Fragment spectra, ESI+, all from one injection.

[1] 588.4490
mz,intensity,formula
91.0487,6,
105.0679,12,C8H9+
107.0824,7,
131.0753,5,
269.1755,12,C15H25O4+
287.2306,9,
291.2333,61,C19H31O2+
292.2385,15,
293.1749,24,C17H25O4+
294.1661,6,
303.2610,6,
305.2473,11,C20H33O2+
311.1857,100,C17H27O5+
312.1907,24,
331.2600,22,
335.2503,6,
337.2014,10,
345.2787,6,
349.2756,12,
355.2128,20,
437.3236,36,
438.3236,7,
495.3623,16,C29H51O6+ loss of C3H11NO2
513.3876,6,
571.4213,62,C32H59O8+ loss of NH3
572.4205,29,
573.4081,6,
588.4451,37,C32H62NO8+ (precursor)
Call: Ion C32H62NO8+, likely [M+NH4]+ of C32H58O8; structure open. RT 29.0 min.

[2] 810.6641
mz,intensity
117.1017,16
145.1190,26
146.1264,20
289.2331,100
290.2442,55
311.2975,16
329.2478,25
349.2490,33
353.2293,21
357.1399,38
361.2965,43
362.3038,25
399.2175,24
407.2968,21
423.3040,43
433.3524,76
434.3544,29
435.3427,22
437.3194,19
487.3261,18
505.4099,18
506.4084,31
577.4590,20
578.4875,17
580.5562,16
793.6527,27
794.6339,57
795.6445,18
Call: Low-mass fragments fit 146.1264 C6H16N3O+, 117.1017 C5H13N2O+. No confident formula. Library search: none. RT 30.1 min.

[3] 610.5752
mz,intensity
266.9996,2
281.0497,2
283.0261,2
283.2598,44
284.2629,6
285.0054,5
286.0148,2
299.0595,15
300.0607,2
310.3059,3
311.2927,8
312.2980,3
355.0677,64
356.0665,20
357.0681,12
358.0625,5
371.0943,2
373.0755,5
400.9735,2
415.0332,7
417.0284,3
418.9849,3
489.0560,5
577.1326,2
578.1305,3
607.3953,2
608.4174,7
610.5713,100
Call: Ion formula probably C38H76NO4+. RT 30.2 min.

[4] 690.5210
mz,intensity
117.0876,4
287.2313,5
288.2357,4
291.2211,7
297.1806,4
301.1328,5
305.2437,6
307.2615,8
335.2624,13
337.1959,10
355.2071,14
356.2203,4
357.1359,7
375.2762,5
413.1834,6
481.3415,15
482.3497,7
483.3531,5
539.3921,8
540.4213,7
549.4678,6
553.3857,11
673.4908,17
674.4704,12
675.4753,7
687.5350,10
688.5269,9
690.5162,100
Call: Neutral losses: NH3 to 673.4908. Formula candidates: C36H72N3O9+ 0.10; C43H68N3O4+ 0.08. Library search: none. RT 29.6 min.

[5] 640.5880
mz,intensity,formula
109.0954,1,
255.2345,2,
256.2290,1,
283.2609,47,C18H35O2+
284.2683,11,
285.2664,1,
311.2883,8,
312.2989,1,
587.3936,1,
623.4887,1,
640.5831,100,C39H78NO5+ (precursor)
Call: Ion formula probably C39H78NO5+. RT 30.1 min.

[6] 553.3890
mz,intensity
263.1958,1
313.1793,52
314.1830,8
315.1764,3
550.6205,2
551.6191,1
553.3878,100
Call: Ion C30H58NaO5S+, likely [M+Na]+ of C30H58O5S; structure open. RT 29.8 min.
Ranked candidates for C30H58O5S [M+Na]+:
- Didodecyl 3,3'-sulphinylbispropionate, CCCCCCCCCCCCOC(=O)CC[S+]([O-])CCC(=O)OCCCCCCCCCCCC (0.37)
- not listed (0.63)

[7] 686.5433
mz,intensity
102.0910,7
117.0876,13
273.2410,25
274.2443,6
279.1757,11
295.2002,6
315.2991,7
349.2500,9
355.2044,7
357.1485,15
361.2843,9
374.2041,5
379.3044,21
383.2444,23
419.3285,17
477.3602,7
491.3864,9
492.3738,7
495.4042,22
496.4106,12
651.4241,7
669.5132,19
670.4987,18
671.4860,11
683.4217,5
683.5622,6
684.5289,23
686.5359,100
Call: Neutral losses: NH3 to 669.5132. No confident formula. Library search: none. RT 29.4 min.

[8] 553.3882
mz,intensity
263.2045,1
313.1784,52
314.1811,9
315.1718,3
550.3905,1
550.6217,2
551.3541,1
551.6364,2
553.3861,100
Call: Ion formula probably C30H58NaO5S+. RT 29.8 min.
Ranked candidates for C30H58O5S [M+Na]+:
- Didodecyl 3,3'-sulphinylbispropionate, CCCCCCCCCCCCOC(=O)CC[S+]([O-])CCC(=O)OCCCCCCCCCCCC (0.37)
- not listed (0.63)

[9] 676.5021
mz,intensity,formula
109.1006,5,C8H13+
121.0597,2,
291.2273,8,C19H31O2+
299.2502,2,
313.1967,3,
317.2448,2,
331.2597,3,
335.2535,4,C21H35O3+
349.2734,2,
355.2081,3,
399.2304,6,
443.2599,3,
525.3778,11,
526.3735,4,
537.4855,100,C34H65O4+
538.4859,30,
539.4838,3,
543.3771,3,
583.4254,3,
659.4681,12,C36H67O10+ loss of NH3
660.4631,8,C35H66NO10+ loss of CH4
661.4637,2,
673.5635,2,
674.5333,5,
676.4950,53,C36H70NO10+ (precursor)
Call: Ion formula probably C36H70NO10+. A better scan would help confirm this. RT 28.6 min.

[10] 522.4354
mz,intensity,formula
105.0670,2,
111.0693,2,
130.1534,6,
145.1229,100,C8H17O2+
146.1246,2,
270.0762,19,
271.0728,2,
288.0865,21,
289.2402,6,
290.2422,2,
298.3355,2,
300.0781,5,
301.0924,2,
312.1850,3,
330.1336,5,
344.0746,4,
345.0690,3,
361.2922,2,
374.1434,3,
404.1301,5,
483.3381,3,
485.3517,2,
503.3007,3,
505.4014,10,
506.4290,2,
507.4880,2,
520.1802,21,
520.3586,5,
Call: Ion C28H60NO7+, likely [M+NH4]+ of C28H56O7; structure open. A better scan would help confirm this. RT 29.4 min.

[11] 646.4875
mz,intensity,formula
105.0666,10,
121.0667,7,
147.0893,7,
268.2046,8,C19H26N+
269.1727,14,C15H25O4+
287.2306,11,
291.2233,29,
292.2338,10,
293.1743,13,C17H25O4+
305.2484,7,C20H33O2+
311.1854,39,C17H27O5+
312.1806,11,C16H26NO5+
329.1897,8,C24H25O+
331.2610,21,C22H35O2+
335.1634,16,
337.2518,9,C24H33O+
349.2727,16,C22H37O3+
350.2663,7,C21H36NO3+
355.2105,24,C19H31O6+
437.3228,29,
455.3322,9,C26H47O6+
495.3690,38,
496.3718,11,
629.4618,53,C35H65O9+ loss of NH3
630.4601,20,C34H64NO9+ loss of CH4
631.4517,9,
644.4702,16,
646.4861,100,C35H68NO9+ (precursor)
Call: Ion formula probably C35H68NO9+. RT 29.9 min.

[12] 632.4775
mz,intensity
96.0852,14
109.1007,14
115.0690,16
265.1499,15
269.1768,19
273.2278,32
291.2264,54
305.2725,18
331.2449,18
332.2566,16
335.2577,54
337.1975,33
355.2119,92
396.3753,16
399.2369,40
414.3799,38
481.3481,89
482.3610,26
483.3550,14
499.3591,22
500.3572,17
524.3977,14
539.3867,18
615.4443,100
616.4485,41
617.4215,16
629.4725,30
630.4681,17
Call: Neutral losses: NH3 to 615.4443. No confident formula. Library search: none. RT 28.6 min.

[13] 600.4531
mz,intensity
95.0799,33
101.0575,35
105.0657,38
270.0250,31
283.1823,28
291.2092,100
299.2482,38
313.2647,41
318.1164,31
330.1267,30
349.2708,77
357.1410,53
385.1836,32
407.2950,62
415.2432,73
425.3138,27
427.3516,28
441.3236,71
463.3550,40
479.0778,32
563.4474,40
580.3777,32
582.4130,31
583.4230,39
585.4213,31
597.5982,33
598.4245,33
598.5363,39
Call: Neutral losses: NH3 to 583.4230. Formula candidates: C32H62N3O7+ 0.11. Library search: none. RT 29.6 min.

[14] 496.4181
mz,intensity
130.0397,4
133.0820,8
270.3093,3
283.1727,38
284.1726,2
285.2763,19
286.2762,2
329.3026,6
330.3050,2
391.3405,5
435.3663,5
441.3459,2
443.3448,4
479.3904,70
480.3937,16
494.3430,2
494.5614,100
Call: Ion C26H58NO7+, likely [M+NH4]+ of C26H54O7; structure open. RT 30.5 min.

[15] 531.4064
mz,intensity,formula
97.0951,2,
104.9986,100,C3H5O2S+
105.9997,7,
106.9952,3,
111.1152,13,C8H15+
112.0866,4,
123.0119,5,C3H7O3S+
130.1566,8,
141.1169,6,
273.1855,9,
291.2055,7,
327.1867,3,
345.2085,71,C18H33O4S+
346.2100,9,
347.1989,4,
363.2115,5,
489.1845,4,
493.2713,3,
528.5101,2,
529.3743,5,
529.5020,2,
531.4047,26,C30H59O5S+ (precursor)
Call: [M+H]+ of C30H58O5S; a weak lead is CCCCCCCCCCCCOC(=O)CCSCCC(=O)OCCCCCCC(O)CCCCC or something close to it. Likely class: Carboxylic acids and derivatives. RT 29.7 min.
Ranked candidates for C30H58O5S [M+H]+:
- Didodecyl 3,3'-sulphinylbispropionate, CCCCCCCCCCCCOC(=O)CC[S+]([O-])CCC(=O)OCCCCCCCCCCCC (0.15)
- CCCCCCCCCCCCOC(=O)CCSCCC(=O)OCCCCCCC(O)CCCCC (0.14)
- not listed (0.71)

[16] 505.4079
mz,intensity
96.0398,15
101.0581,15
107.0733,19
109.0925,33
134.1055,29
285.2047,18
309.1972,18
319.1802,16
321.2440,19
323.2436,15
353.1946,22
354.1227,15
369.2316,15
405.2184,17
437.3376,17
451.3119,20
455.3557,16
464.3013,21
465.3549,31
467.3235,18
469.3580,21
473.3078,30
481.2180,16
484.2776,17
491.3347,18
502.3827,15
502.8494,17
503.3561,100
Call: Ion formula probably C28H57O7+. This ion alone may not settle the call. RT 29.4 min.

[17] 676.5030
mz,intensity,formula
109.0930,3,
121.0663,5,
273.2136,3,
291.2287,16,C19H31O2+
293.1834,4,
305.2527,4,
313.1998,5,C17H29O5+
314.2037,3,
323.1779,3,
335.2567,5,C21H35O3+
349.2701,4,
379.2766,5,
399.2352,14,
400.2474,4,
467.3339,3,
485.3348,3,
525.3759,26,
526.3776,10,
537.4841,100,C34H65O4+
538.4869,38,
543.3878,3,
583.4261,4,
633.4363,3,
659.4694,21,C36H67O10+ loss of NH3
660.4749,13,
661.4712,3,
674.4760,3,
676.4937,75,C36H70NO10+ (precursor)
Call: Ion formula probably C36H70NO10+. A better scan would help confirm this. RT 28.6 min.

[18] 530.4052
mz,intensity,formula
107.0776,6,
117.0694,6,C9H9+
119.0918,6,
121.0606,7,
133.0849,10,
147.0913,6,
271.1557,56,
287.2390,10,
291.2309,100,C19H31O2+
292.2356,14,
293.1678,13,
305.2408,9,
311.1863,55,
312.1839,13,
331.2488,20,C18H35O5+
332.2506,6,
335.2543,11,
349.2563,10,C18H37O6+
387.2428,7,
397.2903,10,C23H41O5+
398.3030,7,C26H40NO2+
438.3207,8,
489.1868,10,
495.3616,6,C29H51O6+ loss of H2O + NH3
513.3732,59,C29H53O7+ loss of NH3
513.5064,6,
514.3862,16,
528.3767,6,
Call: Ion formula probably C29H56NO7+. RT 28.1 min.

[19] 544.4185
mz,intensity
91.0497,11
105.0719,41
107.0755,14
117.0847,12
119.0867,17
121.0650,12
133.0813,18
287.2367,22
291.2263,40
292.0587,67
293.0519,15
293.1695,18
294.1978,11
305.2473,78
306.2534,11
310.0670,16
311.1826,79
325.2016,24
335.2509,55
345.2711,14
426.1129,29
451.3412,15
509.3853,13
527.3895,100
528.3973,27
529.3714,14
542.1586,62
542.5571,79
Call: Ion formula probably C30H58NO7+. A better scan would help confirm this. Some main peaks are unassigned, so the spectrum may be mixed. RT 29.2 min.

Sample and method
Source: Streptomyces fradiae
Acquired on: micrOTOF-Q II
Sample: method: C18 reverse phase, ESI positive, micrOTOF-Q II; medium: A1 liquid medium; insecticidal activity class: A; extract: ethyl acetate; material: bacterial culture extract
Study: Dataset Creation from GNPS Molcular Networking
